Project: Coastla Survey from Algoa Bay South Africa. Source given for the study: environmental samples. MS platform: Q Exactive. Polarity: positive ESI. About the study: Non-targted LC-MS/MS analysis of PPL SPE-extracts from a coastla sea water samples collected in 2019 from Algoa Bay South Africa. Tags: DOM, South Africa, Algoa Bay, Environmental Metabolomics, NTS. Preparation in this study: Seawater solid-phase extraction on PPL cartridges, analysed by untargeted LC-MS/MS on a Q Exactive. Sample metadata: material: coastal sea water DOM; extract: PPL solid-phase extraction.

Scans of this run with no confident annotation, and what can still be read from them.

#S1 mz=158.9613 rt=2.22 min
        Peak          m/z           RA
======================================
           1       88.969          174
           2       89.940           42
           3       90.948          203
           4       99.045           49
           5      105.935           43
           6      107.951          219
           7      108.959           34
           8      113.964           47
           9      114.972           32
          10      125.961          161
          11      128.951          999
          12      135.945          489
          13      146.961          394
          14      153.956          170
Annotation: Reads as inorganic or metal-containing ion. (p = 0.80)

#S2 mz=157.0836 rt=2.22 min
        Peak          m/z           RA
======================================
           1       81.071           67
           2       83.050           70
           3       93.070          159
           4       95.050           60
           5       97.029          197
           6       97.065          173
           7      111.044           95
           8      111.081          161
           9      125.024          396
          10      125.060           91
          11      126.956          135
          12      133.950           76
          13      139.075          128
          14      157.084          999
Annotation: By mass alone: 111.044 C6H7O2+. No formula scored well. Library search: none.

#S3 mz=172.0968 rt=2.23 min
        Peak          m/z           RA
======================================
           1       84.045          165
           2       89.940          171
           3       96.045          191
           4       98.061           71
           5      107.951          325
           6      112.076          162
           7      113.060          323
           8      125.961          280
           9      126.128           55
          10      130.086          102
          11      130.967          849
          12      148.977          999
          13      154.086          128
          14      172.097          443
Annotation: Tentative composition C8H14NO3+. Much of the strong signal is not assigned to this ion.

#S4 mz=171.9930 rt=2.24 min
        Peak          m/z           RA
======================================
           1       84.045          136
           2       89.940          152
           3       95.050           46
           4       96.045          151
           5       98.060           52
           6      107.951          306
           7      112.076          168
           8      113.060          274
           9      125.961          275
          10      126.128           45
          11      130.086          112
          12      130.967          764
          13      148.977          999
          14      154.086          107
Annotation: Reads as inorganic or metal-containing ion. (p = 0.80)

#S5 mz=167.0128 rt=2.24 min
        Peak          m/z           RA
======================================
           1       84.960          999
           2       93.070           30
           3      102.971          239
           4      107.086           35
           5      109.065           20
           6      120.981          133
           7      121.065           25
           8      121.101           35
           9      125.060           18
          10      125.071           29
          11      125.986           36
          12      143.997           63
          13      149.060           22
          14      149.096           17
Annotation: Reads as inorganic or metal-containing ion. (p = 0.80)

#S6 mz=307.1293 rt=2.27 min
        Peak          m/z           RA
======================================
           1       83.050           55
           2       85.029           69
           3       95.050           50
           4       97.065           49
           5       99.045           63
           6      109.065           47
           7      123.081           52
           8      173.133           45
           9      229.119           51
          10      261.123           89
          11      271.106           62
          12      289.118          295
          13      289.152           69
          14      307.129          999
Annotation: Tentative composition C15H19N2O5+. This scan alone may not settle the call. (p = 0.73).
Peak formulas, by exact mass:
83.050: C5H7O+
85.029: C4H5O2+
95.050: C6H7O+
97.065: C6H9O+
99.045: C5H7O2+
109.065: C7H9O+
173.133: C13H17+
261.123: C14H17N2O3+ (CH2O2 lost)
289.118: C15H17N2O4+ (H2O lost)
307.129: C15H19N2O5+ (precursor)

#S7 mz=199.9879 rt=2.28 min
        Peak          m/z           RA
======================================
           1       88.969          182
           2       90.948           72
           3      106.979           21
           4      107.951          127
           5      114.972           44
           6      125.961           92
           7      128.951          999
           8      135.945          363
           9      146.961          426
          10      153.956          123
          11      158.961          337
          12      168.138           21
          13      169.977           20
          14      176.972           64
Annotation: Reads as inorganic or metal-containing ion. (p = 0.80)

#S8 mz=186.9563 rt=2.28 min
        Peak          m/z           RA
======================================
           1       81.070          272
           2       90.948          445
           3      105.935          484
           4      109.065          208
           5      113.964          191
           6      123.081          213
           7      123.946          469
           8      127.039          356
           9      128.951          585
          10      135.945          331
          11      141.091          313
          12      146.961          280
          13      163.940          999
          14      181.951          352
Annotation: Reads as inorganic or metal-containing ion. (p = 0.80)

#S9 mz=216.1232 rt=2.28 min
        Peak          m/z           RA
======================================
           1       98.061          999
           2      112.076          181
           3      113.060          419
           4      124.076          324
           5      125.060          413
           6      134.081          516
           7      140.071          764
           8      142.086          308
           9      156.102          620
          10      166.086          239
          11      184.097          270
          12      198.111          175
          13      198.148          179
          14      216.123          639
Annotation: Likely formula C10H17NO4 ([M+H]+, ion C10H18NO4+). (p = 0.85).
Peak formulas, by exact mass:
98.061: C5H8NO+
112.076: C6H10NO+
113.060: C6H9O2+
124.076: C7H10NO+ (C3H8O3 lost)
125.060: C7H9O2+ (C3H9NO2 lost)
134.081: C5H12NO3+ (C5H6O lost)
140.071: C7H10NO2+ (C3H8O2 lost)
142.086: C7H12NO2+ (C3H6O2 lost)
156.102: C8H14NO2+ (C2H4O2 lost)
166.086: C9H12NO2+ (CH6O2 lost)
184.097: C9H14NO3+ (CH4O lost)
216.123: C10H18NO4+ (precursor)

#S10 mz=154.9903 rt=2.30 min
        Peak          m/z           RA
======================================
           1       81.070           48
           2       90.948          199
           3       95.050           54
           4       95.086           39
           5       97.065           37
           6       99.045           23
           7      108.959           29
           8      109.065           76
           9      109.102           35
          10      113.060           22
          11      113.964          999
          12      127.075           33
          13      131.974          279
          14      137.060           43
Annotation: Reads as iron adduct ion (FeC4H7N2O+). (p = 0.92)

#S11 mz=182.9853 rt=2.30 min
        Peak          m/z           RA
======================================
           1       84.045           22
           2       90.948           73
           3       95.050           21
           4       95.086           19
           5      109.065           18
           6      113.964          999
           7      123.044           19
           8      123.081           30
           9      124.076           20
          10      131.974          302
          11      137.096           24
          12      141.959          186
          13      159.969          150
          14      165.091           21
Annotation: Reads as inorganic or metal-containing ion. This scan alone may not settle the call. (p = 0.78)

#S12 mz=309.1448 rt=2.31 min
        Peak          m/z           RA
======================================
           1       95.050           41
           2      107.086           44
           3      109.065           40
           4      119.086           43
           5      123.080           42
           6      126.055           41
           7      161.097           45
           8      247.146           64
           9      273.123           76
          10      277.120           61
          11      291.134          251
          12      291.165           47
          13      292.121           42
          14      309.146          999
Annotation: Tentative composition C15H21N2O5+. This scan alone may not settle the call. (p = 0.89).
Peak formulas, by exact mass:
95.050: C6H7O+
107.086: C8H11+
109.065: C7H9O+
119.086: C9H11+
126.055: C6H8NO2+
273.123: C15H17N2O3+ (2 H2O lost)
291.134: C15H19N2O4+ (H2O lost)
309.146: C15H21N2O5+ (precursor)

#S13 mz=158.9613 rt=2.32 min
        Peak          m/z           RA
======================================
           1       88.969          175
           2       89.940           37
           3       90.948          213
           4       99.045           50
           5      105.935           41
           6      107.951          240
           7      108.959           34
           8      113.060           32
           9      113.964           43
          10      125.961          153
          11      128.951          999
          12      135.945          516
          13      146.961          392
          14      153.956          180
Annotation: Reads as inorganic or metal-containing ion. (p = 0.80)

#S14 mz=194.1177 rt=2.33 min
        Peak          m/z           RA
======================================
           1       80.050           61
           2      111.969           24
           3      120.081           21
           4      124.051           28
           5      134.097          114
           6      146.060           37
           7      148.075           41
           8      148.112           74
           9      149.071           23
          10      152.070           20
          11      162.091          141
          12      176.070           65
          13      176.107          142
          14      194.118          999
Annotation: Likely formula C11H15NO2 ([M+H]+, ion C11H16NO2+). (p = 0.85).
Peak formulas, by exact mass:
80.050: C5H6N+
120.081: C8H10N+ (C3H6O2 lost)
134.097: C9H12N+ (C2H4O2 lost)
146.060: C9H8NO+ (C2H8O lost)
148.075: C9H10NO+ (C2H6O lost)
148.112: C10H14N+ (CH2O2 lost)
152.070: C8H10NO2+ (C3H6 lost)
162.091: C10H12NO+ (CH4O lost)
176.107: C11H14NO+ (H2O lost)
194.118: C11H16NO2+ (precursor)

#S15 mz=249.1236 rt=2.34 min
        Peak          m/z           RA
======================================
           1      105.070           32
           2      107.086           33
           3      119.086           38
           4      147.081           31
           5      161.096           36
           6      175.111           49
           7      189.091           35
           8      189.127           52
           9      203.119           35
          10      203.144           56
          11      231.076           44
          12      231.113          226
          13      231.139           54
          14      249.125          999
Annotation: Composition C13H17N2O3+; not identified further. This scan alone may not settle the call. (p = 0.97).
Peak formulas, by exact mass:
105.070: C8H9+
107.086: C8H11+
119.086: C9H11+
147.081: C10H11O+
189.091: C12H13O2+ (CH4N2O lost)
231.113: C13H15N2O2+ (H2O lost)
249.125: C13H17N2O3+ (precursor)

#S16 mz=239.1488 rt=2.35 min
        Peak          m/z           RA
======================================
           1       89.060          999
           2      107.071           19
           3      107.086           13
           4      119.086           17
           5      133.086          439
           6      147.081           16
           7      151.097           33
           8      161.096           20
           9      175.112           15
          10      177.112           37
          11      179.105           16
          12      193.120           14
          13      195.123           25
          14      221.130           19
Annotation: Likely pentaethylene glycol, OCCOCCOCCOCCOCCO (C10H22O6, [M+H]+). Class: Organooxygen compounds. (p = 0.89).
Peak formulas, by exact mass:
89.060: C4H9O2+ (piece *CCOCCO)
Ranked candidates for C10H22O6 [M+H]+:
pentaethylene glycol, OCCOCCOCCOCCOCCO (89%)
not listed (11%)

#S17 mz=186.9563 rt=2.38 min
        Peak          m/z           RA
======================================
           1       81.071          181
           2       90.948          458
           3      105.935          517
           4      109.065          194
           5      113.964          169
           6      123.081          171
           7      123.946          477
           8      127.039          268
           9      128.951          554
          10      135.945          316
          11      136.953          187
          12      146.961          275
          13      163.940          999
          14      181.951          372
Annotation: Reads as inorganic or metal-containing ion. (p = 0.80)

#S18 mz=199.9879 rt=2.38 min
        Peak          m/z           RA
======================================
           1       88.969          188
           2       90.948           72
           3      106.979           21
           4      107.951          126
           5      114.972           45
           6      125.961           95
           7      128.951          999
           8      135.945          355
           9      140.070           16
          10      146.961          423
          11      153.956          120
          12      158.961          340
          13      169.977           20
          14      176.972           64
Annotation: Reads as inorganic or metal-containing ion. (p = 0.80)

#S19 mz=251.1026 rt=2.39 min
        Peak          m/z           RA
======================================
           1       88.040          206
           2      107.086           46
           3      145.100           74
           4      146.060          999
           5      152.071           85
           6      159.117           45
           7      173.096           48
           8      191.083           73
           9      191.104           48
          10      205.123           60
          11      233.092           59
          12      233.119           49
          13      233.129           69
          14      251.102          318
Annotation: Likely formula C12H14N2O4 ([M+H]+, ion C12H15N2O4+). (p = 0.81).
Peak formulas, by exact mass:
88.040: C3H6NO2+
107.086: C8H11+
146.060: C9H8NO+
152.071: C8H10NO2+ (C4H5NO2 lost)
233.092: C12H13N2O3+ (H2O lost)
251.102: C12H15N2O4+ (precursor)

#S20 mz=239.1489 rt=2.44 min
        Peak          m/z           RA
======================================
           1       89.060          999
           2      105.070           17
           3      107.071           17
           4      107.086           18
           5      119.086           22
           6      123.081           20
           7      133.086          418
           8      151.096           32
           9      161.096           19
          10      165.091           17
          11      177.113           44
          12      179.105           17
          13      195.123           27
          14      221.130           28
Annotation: Likely pentaethylene glycol, OCCOCCOCCOCCOCCO (C10H22O6, [M+H]+). (p = 0.88).
Peak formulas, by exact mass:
89.060: C4H9O2+ (piece *CCOCCO)
177.113: C8H17O4+ (piece *CCOCCOCCOCCO)
Ranked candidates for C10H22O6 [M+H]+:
pentaethylene glycol, OCCOCCOCCOCCOCCO (88%)
not listed (12%)

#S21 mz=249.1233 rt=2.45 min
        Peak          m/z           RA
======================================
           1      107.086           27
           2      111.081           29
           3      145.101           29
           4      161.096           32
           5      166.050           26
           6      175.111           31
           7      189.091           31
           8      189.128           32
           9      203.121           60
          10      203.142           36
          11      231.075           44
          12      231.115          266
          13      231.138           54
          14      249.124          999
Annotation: Composition C13H17N2O3+; not identified further. This scan alone may not settle the call.

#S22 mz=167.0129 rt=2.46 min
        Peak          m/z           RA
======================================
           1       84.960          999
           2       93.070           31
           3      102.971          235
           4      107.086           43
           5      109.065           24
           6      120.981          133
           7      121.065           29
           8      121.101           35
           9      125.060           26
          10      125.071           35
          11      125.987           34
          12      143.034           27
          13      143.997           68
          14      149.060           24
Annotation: Reads as inorganic or metal-containing ion. (p = 0.80)

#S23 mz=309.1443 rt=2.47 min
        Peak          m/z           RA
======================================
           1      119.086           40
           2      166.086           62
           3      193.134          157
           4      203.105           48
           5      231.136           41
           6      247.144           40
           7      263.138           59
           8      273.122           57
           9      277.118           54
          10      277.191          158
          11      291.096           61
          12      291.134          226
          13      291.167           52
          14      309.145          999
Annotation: Likely formula C15H20N2O5 ([M+H]+, ion C15H21N2O5+). (p = 0.79).
Peak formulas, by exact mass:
119.086: C9H11+
166.086: C9H12NO2+
193.134: C11H17N2O+
247.144: C14H19N2O2+ (CH2O3 lost)
263.138: C14H19N2O3+ (CH2O2 lost)
277.118: C14H17N2O4+ (CH4O lost)
291.134: C15H19N2O4+ (H2O lost)
309.145: C15H21N2O5+ (precursor)

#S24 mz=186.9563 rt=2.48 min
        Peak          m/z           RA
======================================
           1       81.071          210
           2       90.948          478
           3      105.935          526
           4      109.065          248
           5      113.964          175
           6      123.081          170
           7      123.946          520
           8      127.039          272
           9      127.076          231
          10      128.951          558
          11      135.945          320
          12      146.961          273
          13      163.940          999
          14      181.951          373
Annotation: Reads as inorganic or metal-containing ion. (p = 0.80)

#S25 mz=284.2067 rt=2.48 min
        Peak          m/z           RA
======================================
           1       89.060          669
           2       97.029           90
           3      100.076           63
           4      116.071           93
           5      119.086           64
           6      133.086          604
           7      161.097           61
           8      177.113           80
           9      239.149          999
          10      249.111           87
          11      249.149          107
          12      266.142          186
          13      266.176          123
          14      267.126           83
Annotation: Likely formula C12H26O6 ([M+NH4]+, ion C12H30NO6+). Class: Organooxygen compounds. (p = 0.85).
Peak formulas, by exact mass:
89.060: C4H9O2+
97.029: C5H5O2+
119.086: C9H11+
239.149: C10H23O6+ (C2H7N lost)
Ranked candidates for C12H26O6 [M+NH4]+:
3,6,9,12,15-Pentaoxaheptadecan-1-ol, CCOCCOCCOCCOCCOCCO (41%)
not listed (59%)

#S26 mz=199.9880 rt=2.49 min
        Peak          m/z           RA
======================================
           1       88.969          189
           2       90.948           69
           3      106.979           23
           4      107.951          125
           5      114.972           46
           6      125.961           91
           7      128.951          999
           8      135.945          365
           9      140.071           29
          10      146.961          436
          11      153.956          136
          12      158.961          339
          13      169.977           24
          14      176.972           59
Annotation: Reads as inorganic or metal-containing ion. (p = 0.80)

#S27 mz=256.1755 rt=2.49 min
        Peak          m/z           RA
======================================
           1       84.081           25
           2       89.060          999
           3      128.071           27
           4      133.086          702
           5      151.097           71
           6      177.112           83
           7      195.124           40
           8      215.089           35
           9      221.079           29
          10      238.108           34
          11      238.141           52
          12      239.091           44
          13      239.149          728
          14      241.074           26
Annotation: Likely pentaethylene glycol, OCCOCCOCCOCCOCCO (C10H22O6, [M+NH4]+). (p = 0.90).
Peak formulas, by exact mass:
89.060: C4H9O2+ (piece *CCOCCO)
151.097: C6H15O4+ (piece *OCCOCCOCCO)
177.112: C8H17O4+ (piece *CCOCCOCCOCCO)
195.124: C8H19O5+ (piece *OCCOCCOCCOCCO)
239.149: C10H23O6+ (NH3 lost)
Ranked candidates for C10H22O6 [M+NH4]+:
pentaethylene glycol, OCCOCCOCCOCCOCCO (90%)
not listed (10%)

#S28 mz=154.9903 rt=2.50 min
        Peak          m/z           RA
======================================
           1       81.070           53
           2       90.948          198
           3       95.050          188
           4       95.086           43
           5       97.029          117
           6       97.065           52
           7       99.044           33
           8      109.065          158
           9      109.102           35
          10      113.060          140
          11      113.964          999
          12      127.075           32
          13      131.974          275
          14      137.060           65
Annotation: Reads as iron adduct ion (FeC4H7N2O+). (p = 0.89)

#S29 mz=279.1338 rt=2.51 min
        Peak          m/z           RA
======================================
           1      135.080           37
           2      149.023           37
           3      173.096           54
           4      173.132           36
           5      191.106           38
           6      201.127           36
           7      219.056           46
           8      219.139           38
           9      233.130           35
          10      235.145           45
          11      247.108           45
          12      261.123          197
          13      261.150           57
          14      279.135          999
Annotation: Likely formula C14H18N2O4 ([M+H]+, ion C14H19N2O4+). This scan alone may not settle the call. (p = 0.74).
Peak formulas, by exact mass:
149.023: C8H5O3+
173.132: C13H17+
247.108: C13H15N2O3+ (CH4O lost)
261.123: C14H17N2O3+ (H2O lost)
279.135: C14H19N2O4+ (precursor)
